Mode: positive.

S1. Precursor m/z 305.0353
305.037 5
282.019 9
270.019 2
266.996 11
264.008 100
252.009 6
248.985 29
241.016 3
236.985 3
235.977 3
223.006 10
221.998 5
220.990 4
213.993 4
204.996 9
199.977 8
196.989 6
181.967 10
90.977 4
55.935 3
Probably not a sample metabolite as such: iron adduct ion, FeC13H15NO4+. (p = 0.83). Observed at 18.0 min.

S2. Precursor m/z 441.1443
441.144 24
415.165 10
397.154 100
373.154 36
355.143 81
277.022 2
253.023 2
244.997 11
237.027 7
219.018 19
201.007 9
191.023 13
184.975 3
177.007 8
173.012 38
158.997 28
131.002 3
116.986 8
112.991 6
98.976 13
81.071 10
Mass differences fit CO2 to 397.154, C3H2O3 to 355.143. Low-mass fragments fit 81.071 C6H9+. Observed at 16.6 min.

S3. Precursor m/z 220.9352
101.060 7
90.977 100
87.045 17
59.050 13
No confident match or formula. Observed at 17.8 min.

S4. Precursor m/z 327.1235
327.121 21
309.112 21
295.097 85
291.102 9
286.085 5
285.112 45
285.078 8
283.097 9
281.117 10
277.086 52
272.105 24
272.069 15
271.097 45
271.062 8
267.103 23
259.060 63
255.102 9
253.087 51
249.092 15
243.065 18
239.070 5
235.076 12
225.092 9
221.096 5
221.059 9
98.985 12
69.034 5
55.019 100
Mass differences fit H2O to 309.112, CH4O to 295.097, C2H4O2 to 267.103, C5H8 to 259.060. C19H19O5+; most likely C19H18O5 as [M+H]+. No structure assigned. (p = 0.77). Observed at 16.1 min.

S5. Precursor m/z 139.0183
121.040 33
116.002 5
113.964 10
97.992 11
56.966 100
Probably not a sample metabolite as such: calcium adduct ion, CaC4H7N2O+. (p = 0.92). Observed at 17.0 min.

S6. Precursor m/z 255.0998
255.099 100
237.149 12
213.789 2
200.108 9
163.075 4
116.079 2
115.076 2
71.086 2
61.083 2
Composition C14H16NaO3+; not identified further. Another ion of the same compound would help confirm this. Observed at 18.0 min.

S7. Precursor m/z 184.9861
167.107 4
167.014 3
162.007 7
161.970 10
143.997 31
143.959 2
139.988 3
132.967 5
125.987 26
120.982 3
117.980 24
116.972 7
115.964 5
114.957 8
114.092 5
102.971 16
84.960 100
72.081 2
Likely inorganic or metal-containing ion. (p = 0.80). Observed at 17.3 min.

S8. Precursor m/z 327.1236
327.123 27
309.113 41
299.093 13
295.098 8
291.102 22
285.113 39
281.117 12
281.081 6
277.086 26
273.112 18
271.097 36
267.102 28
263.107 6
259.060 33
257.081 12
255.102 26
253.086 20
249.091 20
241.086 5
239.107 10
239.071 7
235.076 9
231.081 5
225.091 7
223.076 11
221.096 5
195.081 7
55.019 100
Mass differences fit H2O to 309.113, C2H2O to 285.113, C2H4O2 to 267.102, C5H8 to 259.060. Fragment formulas: 309.113 C19H17O4+, 285.113 C17H17O4+, 277.086 C18H13O3+, 271.097 C16H15O4+, 267.102 C17H15O3+, 55.019 C3H3O+. C19H19O5+; most likely C19H18O5 as [M+H]+. No structure assigned. (p = 0.78). Observed at 17.7 min.

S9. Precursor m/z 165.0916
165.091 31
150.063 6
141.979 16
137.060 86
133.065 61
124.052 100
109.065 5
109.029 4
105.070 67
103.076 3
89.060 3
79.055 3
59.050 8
Mass differences fit C2H4 to 137.060, CH4O to 133.065, C2H4O2 to 105.070. Likely Isoeugenol, CC=Cc1ccc(O)c(OC)c1 or a close isomer (C10H12O2, [M+H]+). Likely class: Phenols. (p = 0.73). Observed at 18.1 min.
Structure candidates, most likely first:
- Isoeugenol, CC=Cc1ccc(O)c(OC)c1 as [M+H]+ 0.17
- 4-(1-hydroxypropyl)-2-methoxyphenol, CCC(O)c1ccc(O)c(OC)c1 as [M+H-H2O]+ 0.09
- 4-[(2S)-2-hydroxypropyl]-2-methoxyphenol, COc1cc(CC(C)O)ccc1O as [M+H-H2O]+ 0.05
- 2-methoxy-5-[(E)-prop-1-enyl]phenol, CC=Cc1ccc(OC)c(O)c1 as [M+H]+ 0.03
- none of these 0.66

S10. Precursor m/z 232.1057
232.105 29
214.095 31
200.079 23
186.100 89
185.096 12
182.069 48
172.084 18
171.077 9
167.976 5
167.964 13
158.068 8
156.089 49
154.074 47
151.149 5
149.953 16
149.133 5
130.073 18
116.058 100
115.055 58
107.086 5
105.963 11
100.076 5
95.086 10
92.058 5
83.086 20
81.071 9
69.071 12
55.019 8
Mass differences fit H2O to 214.095, CH4O to 200.079, CH2O2 to 186.100, C2H4O2 to 172.084. Composition C14H15O3+; not identified further. What was isolated is the M+1 isotope of that ion. Observed at 17.9 min.

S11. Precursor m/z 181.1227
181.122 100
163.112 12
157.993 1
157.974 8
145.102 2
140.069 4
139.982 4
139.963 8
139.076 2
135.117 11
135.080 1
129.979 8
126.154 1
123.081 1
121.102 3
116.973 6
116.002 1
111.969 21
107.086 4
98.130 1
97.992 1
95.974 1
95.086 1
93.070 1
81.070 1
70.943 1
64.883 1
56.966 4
Mass differences fit H2O to 163.112, CH2O2 to 135.117, C2H4O2 to 121.102. Assigned ions: 163.112 C11H15O+, 135.117 C10H15+. C11H17O2+; most likely C11H16O2 as [M+H]+. No structure assigned. Observed at 17.3 min.

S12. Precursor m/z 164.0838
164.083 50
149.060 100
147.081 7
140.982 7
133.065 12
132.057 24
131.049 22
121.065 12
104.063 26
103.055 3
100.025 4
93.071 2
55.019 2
Mass differences fit CH4O to 132.057, C2H4O2 to 104.063. Low-mass fragments fit 121.065 C8H9O+. Observed at 18.0 min.

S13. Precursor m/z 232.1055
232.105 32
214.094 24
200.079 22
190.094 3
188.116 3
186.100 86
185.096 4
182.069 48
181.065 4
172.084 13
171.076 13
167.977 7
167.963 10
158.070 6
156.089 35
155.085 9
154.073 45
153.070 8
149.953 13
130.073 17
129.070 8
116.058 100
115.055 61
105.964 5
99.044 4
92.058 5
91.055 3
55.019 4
Mass differences fit H2O to 214.094, CH4O to 200.079, CH2O2 to 186.100, C2H4O2 to 172.084. Composition C14H15O3+; not identified further. What was isolated is the M+1 isotope of that ion. Observed at 16.9 min.

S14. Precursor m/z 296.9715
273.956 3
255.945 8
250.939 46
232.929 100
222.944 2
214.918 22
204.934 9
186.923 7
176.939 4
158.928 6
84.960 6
Likely inorganic or metal-containing ion. (p = 0.80). Observed at 16.9 min.

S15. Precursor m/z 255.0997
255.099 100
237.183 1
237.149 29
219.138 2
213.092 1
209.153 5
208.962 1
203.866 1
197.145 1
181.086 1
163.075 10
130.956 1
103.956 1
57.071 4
Composition C14H16NaO3+; not identified further. Another ion of the same compound would help confirm this. Observed at 16.3 min.

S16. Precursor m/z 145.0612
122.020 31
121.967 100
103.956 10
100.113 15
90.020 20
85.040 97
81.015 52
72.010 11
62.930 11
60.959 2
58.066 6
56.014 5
Mass differences fit C2H4O2 to 85.040. Observed at 17.0 min.

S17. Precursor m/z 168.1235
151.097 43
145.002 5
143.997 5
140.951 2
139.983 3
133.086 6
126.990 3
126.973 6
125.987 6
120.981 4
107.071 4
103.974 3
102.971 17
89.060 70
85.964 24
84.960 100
Mass differences fit NH3 to 151.097. C6H18NO4+; most likely C6H14O4 as [M+NH4]+. No structure assigned. Much of the strong signal is not assigned to this ion. Observed at 17.5 min.

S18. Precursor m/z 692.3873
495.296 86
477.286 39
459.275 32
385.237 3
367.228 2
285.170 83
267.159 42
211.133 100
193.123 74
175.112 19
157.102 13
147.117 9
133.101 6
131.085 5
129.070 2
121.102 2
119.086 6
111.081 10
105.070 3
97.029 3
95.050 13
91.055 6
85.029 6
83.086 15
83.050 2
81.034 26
Main product ions: 495.296 C27H43O8+, 285.170 C15H25O5+, 267.159 C15H23O4+, 211.133 C12H19O3+, 193.123 C12H17O2+, 81.034 C5H5O+. Probably MGDG 24:4;O4, C33H54O14, as [M+NH4]+. (p = 0.80). Observed at 17.8 min.

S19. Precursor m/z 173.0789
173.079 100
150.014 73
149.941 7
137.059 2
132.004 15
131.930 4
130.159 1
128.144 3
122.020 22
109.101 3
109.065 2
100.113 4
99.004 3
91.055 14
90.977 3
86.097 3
Composition C6H14NaO4+; not identified further. Another ion of the same compound would help confirm this. Much of the strong signal is not assigned to this ion. Observed at 16.8 min.

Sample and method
Sample origin: Piper betle
MS platform: Q Exactive
Sample: material: leaf
Title: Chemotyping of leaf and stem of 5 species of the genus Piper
Keywords: piper
